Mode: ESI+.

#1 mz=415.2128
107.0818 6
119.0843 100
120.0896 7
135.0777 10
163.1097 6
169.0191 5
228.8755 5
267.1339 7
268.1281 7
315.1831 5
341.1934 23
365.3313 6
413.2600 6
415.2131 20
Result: Ion C24H31O6+, likely [M+H]+ of C24H30O6; structure open. Eluted at 5.8 min.

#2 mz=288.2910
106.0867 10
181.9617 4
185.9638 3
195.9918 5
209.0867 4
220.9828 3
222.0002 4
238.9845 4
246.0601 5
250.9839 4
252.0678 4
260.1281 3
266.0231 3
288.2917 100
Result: Ion formula probably C17H38NO2+. This scan alone may not settle the call. Eluted at 5.3 min.

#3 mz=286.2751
86.1038 7
106.0879 7
113.0606 7 C6H9O2+
143.9806 7
170.0137 7
183.2109 9 C13H27+
192.9847 7
248.0044 8
264.0751 8
267.1213 8
268.2643 74 C17H34NO+
269.1240 8
269.2654 34
286.2764 100 C17H36NO2+ precursor
Result: Ion C17H36NO2+, likely [M+H]+ of C17H35NO2; structure open. Estimated probability 0.82. Eluted at 5.7 min.

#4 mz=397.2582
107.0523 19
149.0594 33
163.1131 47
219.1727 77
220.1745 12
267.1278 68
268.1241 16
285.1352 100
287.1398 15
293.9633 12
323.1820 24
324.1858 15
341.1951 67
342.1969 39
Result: Ion formula probably C22H37O6+. This scan alone may not settle the call. Eluted at 5.8 min.

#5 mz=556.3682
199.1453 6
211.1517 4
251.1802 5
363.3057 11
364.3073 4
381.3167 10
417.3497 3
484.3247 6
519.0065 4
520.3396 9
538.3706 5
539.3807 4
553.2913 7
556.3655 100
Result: Composition C30H54NO6S+; not identified further. This scan alone may not settle the call. Eluted at 4.9 min.

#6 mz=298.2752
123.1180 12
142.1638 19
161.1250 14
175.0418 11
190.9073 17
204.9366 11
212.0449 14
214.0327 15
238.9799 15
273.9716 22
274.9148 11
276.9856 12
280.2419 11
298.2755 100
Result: Composition C18H36NO2+; not identified further. This scan alone may not settle the call. Some main peaks are unassigned, so the spectrum may be mixed. Eluted at 5.1 min.

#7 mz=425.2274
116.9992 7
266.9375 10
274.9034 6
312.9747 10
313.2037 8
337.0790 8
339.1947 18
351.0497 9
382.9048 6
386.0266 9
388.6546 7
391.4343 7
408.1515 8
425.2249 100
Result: Ion formula probably C19H34N2NaO7+. This scan alone may not settle the call. Eluted at 4.9 min.

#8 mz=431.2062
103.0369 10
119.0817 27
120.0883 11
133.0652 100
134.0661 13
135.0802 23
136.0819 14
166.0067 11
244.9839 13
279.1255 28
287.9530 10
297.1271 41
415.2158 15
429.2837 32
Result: Ion formula probably C24H31O7+. Eluted at 5.7 min.

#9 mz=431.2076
133.0656 100 C9H9O+
134.0676 8
151.0758 5 C9H11O2+
279.1182 8
297.1347 52 C15H21O6+
298.1376 6
429.2838 17
Result: Ion formula probably C24H31O7+. This scan alone may not settle the call. Estimated probability 0.79. Eluted at 5.7 min.

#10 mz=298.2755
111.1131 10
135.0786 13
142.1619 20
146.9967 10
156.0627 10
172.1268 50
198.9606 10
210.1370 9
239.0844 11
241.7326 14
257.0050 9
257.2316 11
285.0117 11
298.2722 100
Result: Unassigned. Eluted at 5.1 min.

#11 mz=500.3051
126.0235 14
133.1014 8 C10H13+
175.1288 9
201.1660 17
208.0642 10 C7H14NO4S+
224.9907 10
229.1575 10
229.2049 8
321.2597 11 C24H33+
339.2701 8 C24H35O+
464.2824 100 C26H42NO4S+
465.2893 27 C26H43NO4S+•
482.3005 13
483.3402 11
Result: Tentatively Taurodeoxycholic acid, CC(CCC(=O)NCCS(=O)(=O)O)C1CCC2C3CCC4CC(O)CCC4(C)C3CC(O)C12C or a related isomer (C26H45NO6S, [M+H]+). Class: Steroids and steroid derivatives. Estimated probability 0.56. Eluted at 4.8 min.
Structure candidates for C26H45NO6S [M+H]+, most likely first: Taurodeoxycholic acid, CC(CCC(=O)NCCS(=O)(=O)O)C1CCC2C3CCC4CC(O)CCC4(C)C3CC(O)C12C 30% | CC(CCC(=O)NCCS(=O)(=O)O)C1CCC2C1C(C)CC1C2C(O)CC2CC(O)CCC21C 9% | Taurochenodeoxycholic acid, CC(CCC(=O)NCCS(=O)(=O)O)C1CCC2C3C(O)CC4CC(O)CCC4(C)C3CCC12C 8% | not listed 53%

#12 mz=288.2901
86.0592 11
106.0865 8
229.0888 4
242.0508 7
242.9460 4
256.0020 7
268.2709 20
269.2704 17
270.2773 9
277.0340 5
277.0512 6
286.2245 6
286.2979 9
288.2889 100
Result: Ion formula probably C17H38NO2+. Eluted at 5.7 min.

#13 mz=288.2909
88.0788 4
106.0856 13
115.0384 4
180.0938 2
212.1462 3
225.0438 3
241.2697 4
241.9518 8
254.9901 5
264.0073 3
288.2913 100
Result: Composition C17H38NO2+; not identified further. This scan alone may not settle the call. Eluted at 5.4 min.

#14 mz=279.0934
141.0115 8
165.0319 4
196.1365 7
201.0475 54 C12H10OP+
219.0506 12
236.2081 6
237.0687 4
238.9795 5
247.9816 6
272.9933 6
279.0923 100 C18H16OP+ precursor
Result: [M+H]+ of C18H15OP; best candidate, uncertain: Triphenylphosphine oxide, O=P(c1ccccc1)(c1ccccc1)c1ccccc1. Estimated probability 0.56. Eluted at 4.9 min.
Structure candidates for C18H15OP [M+H]+, most likely first: Triphenylphosphine oxide, O=P(c1ccccc1)(c1ccccc1)c1ccccc1 56% | not listed 44%

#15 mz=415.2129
107.0845 13
119.0859 100 C9H11+
120.0904 14
135.0819 21
281.1429 10
285.1382 5
415.2107 17 C24H31O6+ precursor
Result: Ion C24H31O6+, likely [M+H]+ of C24H30O6; structure open. Estimated probability 0.78. Eluted at 5.8 min.
Structure candidates for C24H30O6 [M+H]+, most likely first: Austinoneol, C=C1C2(C)CC3=C(C)C4(C=CC(=O)OC4(C)C)CCC3(C)C1(C(=O)OC)C(=O)C2O 14% | not listed 86%

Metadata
Organism or sample type: Mus musculus
MS platform: Bruker impact HD (Q-TOF)
Preparation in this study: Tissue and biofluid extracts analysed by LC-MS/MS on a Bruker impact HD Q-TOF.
Time: embryonic day 17.5
Material: fetal intestine
Treatment: poly(I:C) (maternal immune stimulation)
Study: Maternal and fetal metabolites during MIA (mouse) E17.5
